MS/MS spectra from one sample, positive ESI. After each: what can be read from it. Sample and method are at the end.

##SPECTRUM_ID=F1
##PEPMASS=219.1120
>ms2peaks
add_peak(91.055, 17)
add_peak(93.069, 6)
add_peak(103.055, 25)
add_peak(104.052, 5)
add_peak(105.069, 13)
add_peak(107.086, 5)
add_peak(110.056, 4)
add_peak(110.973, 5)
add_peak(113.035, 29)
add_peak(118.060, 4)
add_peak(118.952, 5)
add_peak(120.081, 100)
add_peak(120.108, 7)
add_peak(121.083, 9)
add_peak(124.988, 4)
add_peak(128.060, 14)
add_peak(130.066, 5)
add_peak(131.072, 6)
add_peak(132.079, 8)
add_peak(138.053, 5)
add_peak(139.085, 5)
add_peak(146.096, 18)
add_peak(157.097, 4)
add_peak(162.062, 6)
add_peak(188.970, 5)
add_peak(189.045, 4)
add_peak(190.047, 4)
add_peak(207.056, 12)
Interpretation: Ion formula probably C12H15N2O2+. This ion alone may not settle the call. Estimated probability 0.67. Eluted at 1.8 min.
Annotated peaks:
- m/z 93.069 C7H9+
- m/z 105.069 C8H9+
- m/z 107.086 C8H11+
- m/z 113.035 C4H5N2O2+
- m/z 120.081 C8H10N+
- m/z 130.066 C9H8N+
- m/z 146.096 C10H12N+

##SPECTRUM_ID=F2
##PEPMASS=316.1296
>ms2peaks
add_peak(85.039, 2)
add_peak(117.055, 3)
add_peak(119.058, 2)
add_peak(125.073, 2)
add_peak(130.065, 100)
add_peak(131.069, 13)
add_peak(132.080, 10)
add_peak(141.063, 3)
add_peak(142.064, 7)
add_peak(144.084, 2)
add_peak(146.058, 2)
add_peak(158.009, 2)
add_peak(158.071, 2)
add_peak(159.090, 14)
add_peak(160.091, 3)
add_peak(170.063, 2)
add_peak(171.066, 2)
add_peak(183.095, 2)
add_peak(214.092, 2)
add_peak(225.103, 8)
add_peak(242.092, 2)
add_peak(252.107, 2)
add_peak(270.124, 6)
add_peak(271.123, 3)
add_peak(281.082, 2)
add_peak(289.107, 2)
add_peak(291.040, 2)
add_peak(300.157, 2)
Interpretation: Ion formula probably C16H18N3O4+. Estimated probability 0.60. Eluted at 1.8 min.
Annotated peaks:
- m/z 130.065 C9H8N+
- m/z 132.080 C9H10N+
- m/z 142.064 C10H8N+
- m/z 159.090 C10H11N2+

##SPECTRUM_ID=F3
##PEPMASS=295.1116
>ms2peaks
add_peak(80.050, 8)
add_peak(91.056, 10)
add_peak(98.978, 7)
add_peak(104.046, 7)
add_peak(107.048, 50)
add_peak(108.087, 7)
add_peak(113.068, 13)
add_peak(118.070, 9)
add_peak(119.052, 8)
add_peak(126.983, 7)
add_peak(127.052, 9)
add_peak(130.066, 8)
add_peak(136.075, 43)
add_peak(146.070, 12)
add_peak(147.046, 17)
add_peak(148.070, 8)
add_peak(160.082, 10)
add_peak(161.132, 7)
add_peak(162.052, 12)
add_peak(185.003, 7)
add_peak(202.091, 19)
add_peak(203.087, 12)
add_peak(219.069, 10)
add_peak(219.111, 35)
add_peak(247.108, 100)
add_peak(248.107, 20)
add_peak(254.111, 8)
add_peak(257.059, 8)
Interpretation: Losses from the precursor: CH4S to 247.108. Fragments with one fitting formula: 161.132 C12H17+, 80.050 C5H6N+. Eluted at 1.9 min.

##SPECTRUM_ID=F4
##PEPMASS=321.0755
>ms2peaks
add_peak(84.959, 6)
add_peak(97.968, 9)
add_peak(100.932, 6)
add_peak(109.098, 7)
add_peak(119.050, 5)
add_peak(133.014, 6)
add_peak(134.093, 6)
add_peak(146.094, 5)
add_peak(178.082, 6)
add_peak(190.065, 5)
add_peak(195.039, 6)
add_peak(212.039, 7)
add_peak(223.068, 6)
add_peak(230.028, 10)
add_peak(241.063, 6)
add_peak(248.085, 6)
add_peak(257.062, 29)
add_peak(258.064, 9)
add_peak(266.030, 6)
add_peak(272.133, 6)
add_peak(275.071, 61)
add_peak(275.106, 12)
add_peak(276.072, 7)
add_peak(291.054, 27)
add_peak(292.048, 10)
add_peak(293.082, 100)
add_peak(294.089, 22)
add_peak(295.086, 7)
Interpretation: Ion formula probably C19H13O5+. Eluted at 2.4 min.

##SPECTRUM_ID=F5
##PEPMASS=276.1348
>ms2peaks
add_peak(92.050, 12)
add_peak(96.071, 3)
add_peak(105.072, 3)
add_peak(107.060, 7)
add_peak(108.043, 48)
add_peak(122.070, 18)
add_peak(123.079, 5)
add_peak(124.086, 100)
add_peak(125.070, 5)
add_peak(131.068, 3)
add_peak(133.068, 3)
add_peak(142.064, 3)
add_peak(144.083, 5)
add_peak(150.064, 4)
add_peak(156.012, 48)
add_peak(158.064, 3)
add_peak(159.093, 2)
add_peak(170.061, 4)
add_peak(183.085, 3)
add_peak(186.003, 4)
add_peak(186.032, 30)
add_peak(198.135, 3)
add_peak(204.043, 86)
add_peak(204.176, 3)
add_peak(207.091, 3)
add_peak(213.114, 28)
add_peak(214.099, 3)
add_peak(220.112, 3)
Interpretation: Fragments with one fitting formula: 125.070 C6H9N2O+, 124.086 C6H10N3+, 107.060 C6H7N2+, 92.050 C6H6N+. Eluted at 2.4 min.

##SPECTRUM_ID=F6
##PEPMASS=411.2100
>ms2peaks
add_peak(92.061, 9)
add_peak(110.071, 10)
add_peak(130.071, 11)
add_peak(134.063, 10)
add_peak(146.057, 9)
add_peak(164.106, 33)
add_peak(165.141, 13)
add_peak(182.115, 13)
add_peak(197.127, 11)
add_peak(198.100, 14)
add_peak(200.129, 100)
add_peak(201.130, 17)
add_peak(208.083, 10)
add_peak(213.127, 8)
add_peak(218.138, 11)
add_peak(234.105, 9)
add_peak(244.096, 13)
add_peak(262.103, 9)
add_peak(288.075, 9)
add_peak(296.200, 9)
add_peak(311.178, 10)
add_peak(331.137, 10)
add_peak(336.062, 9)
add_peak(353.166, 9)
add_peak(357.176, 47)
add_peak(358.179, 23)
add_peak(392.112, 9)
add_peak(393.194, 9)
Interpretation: Fragments with one fitting formula: 110.071 C5H8N3+. Candidate ion formulas, none certain: C19H28N6NaO3+, score 0.17. Eluted at 2.8 min.

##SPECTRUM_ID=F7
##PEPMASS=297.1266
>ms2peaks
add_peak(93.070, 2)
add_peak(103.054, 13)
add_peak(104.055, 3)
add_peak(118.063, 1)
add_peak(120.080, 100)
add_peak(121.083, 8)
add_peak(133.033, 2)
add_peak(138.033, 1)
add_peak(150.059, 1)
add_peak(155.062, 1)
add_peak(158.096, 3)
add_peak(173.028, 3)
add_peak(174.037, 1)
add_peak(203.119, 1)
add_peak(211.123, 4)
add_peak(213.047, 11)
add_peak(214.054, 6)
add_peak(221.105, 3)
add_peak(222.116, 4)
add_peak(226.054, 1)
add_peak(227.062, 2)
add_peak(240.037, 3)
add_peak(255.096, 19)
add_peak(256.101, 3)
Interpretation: [M+H]+ of C14H20N2O3S; probably H-Phe-Met-OH, CSCCC(NC(=O)C(N)Cc1ccccc1)C(=O)O or a near isomer. Estimated probability 0.81. Eluted at 3.1 min.
Annotated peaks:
- m/z 103.054 C8H7+
- m/z 120.080 C8H10N+
- m/z 213.047 C12H9N2S+
- m/z 214.054 C9H12NO3S+
Structure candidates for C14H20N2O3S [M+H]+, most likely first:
- H-Phe-Met-OH, CSCCC(NC(=O)C(N)Cc1ccccc1)C(=O)O: 0.48
- not listed: 0.52

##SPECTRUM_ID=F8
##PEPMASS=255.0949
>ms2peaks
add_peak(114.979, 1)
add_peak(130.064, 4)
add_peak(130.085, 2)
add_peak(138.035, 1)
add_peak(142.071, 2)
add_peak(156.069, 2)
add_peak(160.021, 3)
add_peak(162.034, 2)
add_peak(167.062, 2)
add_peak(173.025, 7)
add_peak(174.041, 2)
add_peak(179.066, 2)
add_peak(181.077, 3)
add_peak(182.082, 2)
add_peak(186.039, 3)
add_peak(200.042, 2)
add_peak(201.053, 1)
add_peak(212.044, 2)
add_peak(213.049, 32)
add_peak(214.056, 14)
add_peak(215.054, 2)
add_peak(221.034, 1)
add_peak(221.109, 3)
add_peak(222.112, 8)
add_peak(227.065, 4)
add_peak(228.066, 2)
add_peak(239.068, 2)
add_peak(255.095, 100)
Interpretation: Losses from the precursor: C2H4 to 227.065, C3H6 to 213.049. Fragments with one fitting formula: 174.041 C7H4N5O+. Eluted at 3.3 min.

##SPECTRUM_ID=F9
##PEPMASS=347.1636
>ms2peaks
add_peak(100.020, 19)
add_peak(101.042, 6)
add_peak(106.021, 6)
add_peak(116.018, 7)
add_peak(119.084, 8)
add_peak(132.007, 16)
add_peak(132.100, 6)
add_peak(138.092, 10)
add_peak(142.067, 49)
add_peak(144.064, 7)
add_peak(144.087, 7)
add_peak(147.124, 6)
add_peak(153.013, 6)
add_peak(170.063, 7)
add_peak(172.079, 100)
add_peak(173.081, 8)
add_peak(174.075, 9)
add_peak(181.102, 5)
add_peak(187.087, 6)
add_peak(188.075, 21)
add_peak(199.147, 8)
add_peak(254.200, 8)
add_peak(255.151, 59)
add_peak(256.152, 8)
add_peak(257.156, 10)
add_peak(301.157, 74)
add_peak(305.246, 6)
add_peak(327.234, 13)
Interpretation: Fragments with one fitting formula: 147.124 C5H15N4O+. Candidate ion formulas, none certain: C15H27N2O5S+, score 0.22. Eluted at 4.4 min.

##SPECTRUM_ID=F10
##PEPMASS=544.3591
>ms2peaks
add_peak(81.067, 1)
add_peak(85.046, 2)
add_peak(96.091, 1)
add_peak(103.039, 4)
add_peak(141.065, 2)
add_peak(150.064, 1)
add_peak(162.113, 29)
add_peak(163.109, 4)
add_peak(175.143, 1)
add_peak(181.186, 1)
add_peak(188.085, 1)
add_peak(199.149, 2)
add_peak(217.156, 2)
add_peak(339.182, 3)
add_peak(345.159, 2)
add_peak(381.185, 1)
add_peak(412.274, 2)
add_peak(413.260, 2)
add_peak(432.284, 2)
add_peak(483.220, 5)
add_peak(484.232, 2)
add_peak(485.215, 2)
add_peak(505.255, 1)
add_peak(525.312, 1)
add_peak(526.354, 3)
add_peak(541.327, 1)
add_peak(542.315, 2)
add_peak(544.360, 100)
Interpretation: [M+Na]+ of C30H51NO6; probably Leucocholic acid, CC(C)CC(NC(=O)CCC(C)C1CCC2C3C(O)CC4CC(O)CCC4(C)C3CC(O)C12C)C(=O)O or a near isomer. This ion alone may not settle the call. Estimated probability 0.76. Eluted at 5.1 min.
Annotated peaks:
- m/z 103.039 C4H7O3+
- m/z 162.113 C7H16NO3+
- m/z 163.109 C9H16NaO+
- m/z 199.149 C15H19+
- m/z 217.156 C13H22NaO+
- m/z 544.360 precursor

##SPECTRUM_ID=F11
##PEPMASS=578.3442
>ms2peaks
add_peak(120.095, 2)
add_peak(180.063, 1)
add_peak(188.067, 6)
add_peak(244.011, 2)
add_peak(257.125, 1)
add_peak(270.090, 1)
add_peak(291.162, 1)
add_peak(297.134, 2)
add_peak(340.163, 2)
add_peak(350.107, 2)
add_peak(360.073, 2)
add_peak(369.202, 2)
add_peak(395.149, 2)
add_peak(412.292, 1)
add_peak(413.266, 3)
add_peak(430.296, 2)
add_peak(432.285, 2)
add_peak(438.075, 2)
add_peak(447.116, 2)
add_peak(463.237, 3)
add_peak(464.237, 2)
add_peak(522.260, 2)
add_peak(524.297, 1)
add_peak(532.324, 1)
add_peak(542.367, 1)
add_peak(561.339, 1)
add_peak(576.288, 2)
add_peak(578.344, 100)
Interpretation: The ion is C33H49NNaO6+. This ion alone may not settle the call. Eluted at 5.1 min.

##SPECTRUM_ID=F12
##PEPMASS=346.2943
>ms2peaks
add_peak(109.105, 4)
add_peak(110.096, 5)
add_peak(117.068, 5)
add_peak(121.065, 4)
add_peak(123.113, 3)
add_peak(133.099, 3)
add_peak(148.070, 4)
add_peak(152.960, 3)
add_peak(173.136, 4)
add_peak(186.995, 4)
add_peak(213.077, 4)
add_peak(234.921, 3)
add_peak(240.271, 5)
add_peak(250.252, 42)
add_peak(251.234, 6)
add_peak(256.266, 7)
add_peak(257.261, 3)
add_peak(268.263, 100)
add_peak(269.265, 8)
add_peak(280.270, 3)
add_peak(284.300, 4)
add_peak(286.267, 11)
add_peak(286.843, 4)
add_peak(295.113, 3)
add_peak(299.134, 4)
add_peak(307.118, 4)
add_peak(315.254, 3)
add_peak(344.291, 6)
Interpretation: Ion formula probably C19H40NO4+. Estimated probability 0.80. Eluted at 6.2 min.
Annotated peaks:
- m/z 110.096 C7H12N+
- m/z 121.065 C8H9O+
- m/z 250.252 C17H32N+
- m/z 268.263 C17H34NO+

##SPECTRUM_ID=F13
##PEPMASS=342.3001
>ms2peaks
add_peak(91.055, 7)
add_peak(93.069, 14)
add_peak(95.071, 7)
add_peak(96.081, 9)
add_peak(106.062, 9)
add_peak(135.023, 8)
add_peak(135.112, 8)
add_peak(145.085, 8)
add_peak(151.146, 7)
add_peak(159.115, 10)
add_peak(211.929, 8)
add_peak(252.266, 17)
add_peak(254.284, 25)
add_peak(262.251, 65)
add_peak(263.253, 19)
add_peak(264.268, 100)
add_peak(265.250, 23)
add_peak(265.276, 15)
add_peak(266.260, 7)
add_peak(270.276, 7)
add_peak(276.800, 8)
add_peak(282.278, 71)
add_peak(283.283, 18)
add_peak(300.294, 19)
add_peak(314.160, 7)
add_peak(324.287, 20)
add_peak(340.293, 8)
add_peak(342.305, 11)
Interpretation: Ion C20H40NO3+, likely [M+H]+ of C20H39NO3; structure open. Estimated probability 0.77. Eluted at 6.6 min.
Annotated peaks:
- m/z 91.055 C7H7+
- m/z 93.069 C7H9+
- m/z 96.081 C6H10N+
- m/z 254.284 C17H36N+
- m/z 264.268 C18H34N+
- m/z 282.278 C18H36NO+

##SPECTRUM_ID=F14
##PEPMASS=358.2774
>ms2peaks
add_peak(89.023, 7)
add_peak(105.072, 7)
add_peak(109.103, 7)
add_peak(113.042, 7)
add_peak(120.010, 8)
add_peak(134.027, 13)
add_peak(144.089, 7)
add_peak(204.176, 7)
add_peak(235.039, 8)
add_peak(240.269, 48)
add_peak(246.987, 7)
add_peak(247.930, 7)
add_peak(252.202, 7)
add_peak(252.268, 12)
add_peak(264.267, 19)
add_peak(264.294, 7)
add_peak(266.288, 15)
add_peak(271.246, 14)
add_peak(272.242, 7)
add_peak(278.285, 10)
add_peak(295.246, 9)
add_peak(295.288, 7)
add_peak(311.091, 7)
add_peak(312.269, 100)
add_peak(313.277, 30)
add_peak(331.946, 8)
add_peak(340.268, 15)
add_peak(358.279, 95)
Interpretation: Ion formula probably C20H40NO2S+. Eluted at 7.0 min.

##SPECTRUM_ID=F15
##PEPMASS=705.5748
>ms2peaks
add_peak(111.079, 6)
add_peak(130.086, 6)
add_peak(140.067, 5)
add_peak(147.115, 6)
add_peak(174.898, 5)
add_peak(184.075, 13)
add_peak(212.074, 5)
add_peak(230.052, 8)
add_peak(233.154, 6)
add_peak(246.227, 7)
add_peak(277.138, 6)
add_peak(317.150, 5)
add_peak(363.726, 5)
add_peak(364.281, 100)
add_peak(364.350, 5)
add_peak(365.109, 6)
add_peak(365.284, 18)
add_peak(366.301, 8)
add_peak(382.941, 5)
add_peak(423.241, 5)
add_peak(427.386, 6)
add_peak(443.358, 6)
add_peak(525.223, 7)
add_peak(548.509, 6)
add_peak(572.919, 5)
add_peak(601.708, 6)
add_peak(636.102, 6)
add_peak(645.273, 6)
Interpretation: Ion formula probably C40H78N2NaO6+. This scan alone may not settle the call. Estimated probability 0.76. Eluted at 7.0 min.
Annotated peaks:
- m/z 111.079 C5H12NaO+
- m/z 130.086 C6H12NO2+
- m/z 184.075 C12H10NO+
- m/z 277.138 C11H21N2O6+
- m/z 364.281 C20H39NNaO3+

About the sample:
Organism: Mus musculus
Acquired on: impact
Health: healthy
Material: caecum tissue
Extract: methanol-water (1:1)
Method: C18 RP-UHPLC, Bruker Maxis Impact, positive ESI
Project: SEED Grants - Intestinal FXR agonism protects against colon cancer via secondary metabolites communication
